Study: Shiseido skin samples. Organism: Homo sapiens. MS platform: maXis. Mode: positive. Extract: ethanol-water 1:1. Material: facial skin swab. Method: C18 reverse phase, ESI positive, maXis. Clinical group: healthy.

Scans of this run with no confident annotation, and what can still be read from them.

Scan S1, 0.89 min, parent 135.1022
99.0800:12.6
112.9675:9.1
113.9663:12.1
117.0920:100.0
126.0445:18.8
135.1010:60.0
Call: C6H15O3+; most likely C6H14O3 as [M+H]+. No structure assigned.
Assigned peaks: m/z 99.0800 C6H11O+ (2 H2O lost); m/z 117.0920 C6H13O2+ (H2O lost); m/z 135.1010 C6H15O3+ (precursor)

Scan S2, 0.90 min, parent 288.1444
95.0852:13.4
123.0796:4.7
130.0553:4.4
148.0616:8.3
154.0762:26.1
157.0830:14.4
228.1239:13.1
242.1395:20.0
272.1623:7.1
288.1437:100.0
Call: Mass differences fit CH2O2 to 242.1395, C2H4O2 to 228.1239.

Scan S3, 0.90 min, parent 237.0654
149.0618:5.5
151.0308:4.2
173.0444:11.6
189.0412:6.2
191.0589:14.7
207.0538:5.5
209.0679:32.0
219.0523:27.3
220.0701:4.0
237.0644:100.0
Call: Likely metal adduct ion.

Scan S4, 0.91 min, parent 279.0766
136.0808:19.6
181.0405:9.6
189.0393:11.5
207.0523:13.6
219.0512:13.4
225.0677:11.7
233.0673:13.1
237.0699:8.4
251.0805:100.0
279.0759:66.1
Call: Ion formula probably C16H11N2O3+. A better scan would help confirm this.
Assigned peaks: m/z 225.0677 C13H9N2O2+ (C3H2O lost); m/z 251.0805 C15H11N2O2+ (CO lost); m/z 279.0759 C16H11N2O3+ (precursor)

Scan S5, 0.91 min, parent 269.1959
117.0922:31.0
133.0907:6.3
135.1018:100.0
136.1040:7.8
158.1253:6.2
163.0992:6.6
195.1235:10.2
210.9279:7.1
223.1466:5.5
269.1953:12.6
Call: Composition C12H29O6+; not identified further. A better scan would help confirm this.
Assigned peaks: m/z 117.0922 C6H13O2+; m/z 135.1018 C6H15O3+; m/z 195.1235 C8H19O5+ (C4H10O lost); m/z 269.1953 C12H29O6+ (precursor)

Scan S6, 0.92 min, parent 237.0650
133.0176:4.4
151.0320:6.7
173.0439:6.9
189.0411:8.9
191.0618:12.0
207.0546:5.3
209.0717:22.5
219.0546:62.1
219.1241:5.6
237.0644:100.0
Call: C14H9N2O2+; most likely C14H8N2O2 as [M+H]+. No structure assigned. A better scan would help confirm this.
Chance of each structure for C14H8N2O2 [M+H]+: O=c1[nH]c2cc3c4c(cccc4c2[nH]c1=O)C=C3 22%; O=c1ccc2nc(O)cc3c4ccccc4n1c23 9%; O=c1cccc(C#CC#Cc2cccc(=O)[nH]2)[nH]1 7%; something else 62%
Assigned peaks: m/z 191.0618 C13H7N2+ (CH2O2 lost); m/z 207.0546 C13H7N2O+ (CH2O lost); m/z 209.0717 C13H9N2O+ (CO lost); m/z 237.0644 C14H9N2O2+ (precursor)

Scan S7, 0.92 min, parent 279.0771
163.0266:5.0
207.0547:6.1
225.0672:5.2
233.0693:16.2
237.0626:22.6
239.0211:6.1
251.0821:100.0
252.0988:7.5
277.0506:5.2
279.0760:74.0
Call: Ion formula probably C16H11N2O3+. A better scan would help confirm this.
Assigned peaks: m/z 207.0547 C13H7N2O+ (C3H4O2 lost); m/z 225.0672 C13H9N2O2+ (C3H2O lost); m/z 233.0693 C15H9N2O+ (CH2O2 lost); m/z 251.0821 C15H11N2O2+ (CO lost); m/z 279.0760 C16H11N2O3+ (precursor)

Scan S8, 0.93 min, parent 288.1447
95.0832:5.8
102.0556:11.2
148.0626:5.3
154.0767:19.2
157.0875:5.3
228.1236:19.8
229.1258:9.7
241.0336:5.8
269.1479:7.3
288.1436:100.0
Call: [M+H]+ of C13H21NO6, probably 3-morpholin-4-yl-4-oxo-4-(oxolan-2-ylmethoxy)butanoic acid, O=C(O)CC(C(=O)OCC1CCCO1)N1CCOCC1.
Chance of each structure for C13H21NO6 [M+H]+: 3-morpholin-4-yl-4-oxo-4-(oxolan-2-ylmethoxy)butanoic acid, O=C(O)CC(C(=O)OCC1CCCO1)N1CCOCC1 71%; something else 29%
Assigned peaks: m/z 102.0556 C4H8NO2+; m/z 157.0875 C8H13O3+; m/z 228.1236 C11H18NO4+ (C2H4O2 lost); m/z 288.1436 C13H22NO6+ (precursor)

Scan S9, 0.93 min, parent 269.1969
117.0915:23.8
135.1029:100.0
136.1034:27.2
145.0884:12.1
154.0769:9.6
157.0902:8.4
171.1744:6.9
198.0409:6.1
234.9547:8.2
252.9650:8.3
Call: Composition C12H29O6+; not identified further. A better scan would help confirm this.
Assigned peaks: m/z 117.0915 C6H13O2+; m/z 135.1029 C6H15O3+; m/z 171.1744 C11H23O+ (CH6O5 lost)

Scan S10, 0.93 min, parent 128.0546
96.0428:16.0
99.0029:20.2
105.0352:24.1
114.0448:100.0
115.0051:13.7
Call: Ion formula probably C6H10NS+. A better scan would help confirm this. Much of the strong signal is not assigned to this ion.

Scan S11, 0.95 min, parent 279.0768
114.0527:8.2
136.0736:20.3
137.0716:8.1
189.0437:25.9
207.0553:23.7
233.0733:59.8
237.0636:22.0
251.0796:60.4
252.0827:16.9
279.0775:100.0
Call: Ion formula probably C16H11N2O3+.
Assigned peaks: m/z 207.0553 C13H7N2O+ (C3H4O2 lost); m/z 233.0733 C15H9N2O+ (CH2O2 lost); m/z 237.0636 C14H9N2O2+ (C2H2O lost); m/z 251.0796 C15H11N2O2+ (CO lost); m/z 279.0775 C16H11N2O3+ (precursor)

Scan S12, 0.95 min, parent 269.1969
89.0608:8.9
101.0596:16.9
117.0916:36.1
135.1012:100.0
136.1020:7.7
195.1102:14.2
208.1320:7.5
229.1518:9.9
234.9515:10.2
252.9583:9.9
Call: Composition C12H29O6+; not identified further. A better scan would help confirm this.
Assigned peaks: m/z 89.0608 C4H9O2+; m/z 101.0596 C5H9O2+; m/z 117.0916 C6H13O2+; m/z 135.1012 C6H15O3+

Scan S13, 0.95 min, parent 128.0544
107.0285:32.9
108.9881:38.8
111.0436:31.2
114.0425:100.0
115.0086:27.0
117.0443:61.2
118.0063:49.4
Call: Ion formula probably C6H10NS+. A better scan would help confirm this. Much of the strong signal is not assigned to this ion.

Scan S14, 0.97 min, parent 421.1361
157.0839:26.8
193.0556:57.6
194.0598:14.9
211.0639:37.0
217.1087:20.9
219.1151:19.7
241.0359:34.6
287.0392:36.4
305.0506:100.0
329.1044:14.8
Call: Formula candidates: C18H21N4O8+, score 0.11.

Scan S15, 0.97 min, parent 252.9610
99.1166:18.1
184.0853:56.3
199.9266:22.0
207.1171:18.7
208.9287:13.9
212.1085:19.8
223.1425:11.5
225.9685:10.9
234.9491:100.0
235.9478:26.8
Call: Likely inorganic or metal-containing ion. A better scan would help confirm this.
